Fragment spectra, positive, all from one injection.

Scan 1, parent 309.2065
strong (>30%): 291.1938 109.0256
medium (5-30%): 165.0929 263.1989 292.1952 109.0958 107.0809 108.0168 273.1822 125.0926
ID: Likely formula C18H28O4 ([M+H]+, ion C18H29O4+). Some main peaks are unassigned, so the spectrum may be mixed. tR 1343 s.

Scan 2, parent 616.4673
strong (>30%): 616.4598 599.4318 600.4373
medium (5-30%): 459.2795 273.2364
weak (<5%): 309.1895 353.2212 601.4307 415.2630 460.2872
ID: The ion is C30H66NO11+. A better scan would help confirm this. tR 1395 s.

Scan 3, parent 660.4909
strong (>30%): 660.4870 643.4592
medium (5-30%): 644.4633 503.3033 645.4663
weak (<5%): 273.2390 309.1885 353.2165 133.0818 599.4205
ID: Best ion formula, uncertain: C32H70NO12+. Class: Organooxygen compounds. A better scan would help confirm this. Estimated probability 0.78. tR 1391 s.
Peak assignments: 660.4870 C32H70NO12+ precursor; 643.4592 C32H67O12+ (loss of NH3); 503.3033 C22H47O12+; 353.2165 C16H33O8+

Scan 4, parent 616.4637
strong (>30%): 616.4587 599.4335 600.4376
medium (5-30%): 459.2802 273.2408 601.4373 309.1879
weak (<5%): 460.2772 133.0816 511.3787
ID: [M+NH4]+ of C30H62O11; a weak lead is CCCCCCCCCCOCCOCCOCCOCCOCCOCCOCCOCCOCCOCCO or something close to it. Class: Organooxygen compounds. Estimated probability 0.51. tR 1397 s.
Chance of each structure for C30H62O11 [M+NH4]+: CCCCCCCCCCOCCOCCOCCOCCOCCOCCOCCOCCOCCOCCO (0.51); something else (0.49)
Peak assignments: 616.4587 C30H66NO11+ precursor; 599.4335 C30H63O11+ (loss of NH3); 460.2772 C19H42NO11+; 459.2802 C20H43O11+; 273.2408 C16H33O3+

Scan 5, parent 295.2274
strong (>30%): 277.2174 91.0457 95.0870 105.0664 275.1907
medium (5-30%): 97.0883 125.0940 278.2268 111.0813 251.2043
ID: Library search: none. Formula: undetermined. Losses from the precursor: H2O to 277.2174. Low-mass fragments fit 111.0813 C7H11O+. tR 1370 s.

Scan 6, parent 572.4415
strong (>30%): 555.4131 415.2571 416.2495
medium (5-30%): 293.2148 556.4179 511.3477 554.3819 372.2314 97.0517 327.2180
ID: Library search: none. Formula: undetermined. Losses from the precursor: NH3 to 555.4131. tR 1396 s.

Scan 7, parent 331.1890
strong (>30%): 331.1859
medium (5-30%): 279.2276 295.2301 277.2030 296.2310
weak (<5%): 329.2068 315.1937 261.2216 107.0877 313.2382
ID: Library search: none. Formula: undetermined. tR 1326 s.

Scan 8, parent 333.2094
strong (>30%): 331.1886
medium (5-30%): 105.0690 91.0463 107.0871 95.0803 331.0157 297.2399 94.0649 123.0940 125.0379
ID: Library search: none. Formula: undetermined. Low-mass fragments fit 94.0649 C6H8N+. tR 1349 s.

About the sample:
Sample origin: Niallia circulans
Mass spectrometer: micrOTOF-Q II
Study design: Marine bacterial isolates were grown in A1 liquid medium and extracted with ethyl acetate for molecular networking. The runs cover different isolates plus a medium control.
Preparation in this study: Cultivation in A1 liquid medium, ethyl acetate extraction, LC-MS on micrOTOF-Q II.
Medium: A1 liquid medium
Extract: ethyl acetate
Material: culture extract
Study: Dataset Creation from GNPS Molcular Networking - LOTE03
Tags: Marine, Bacteria
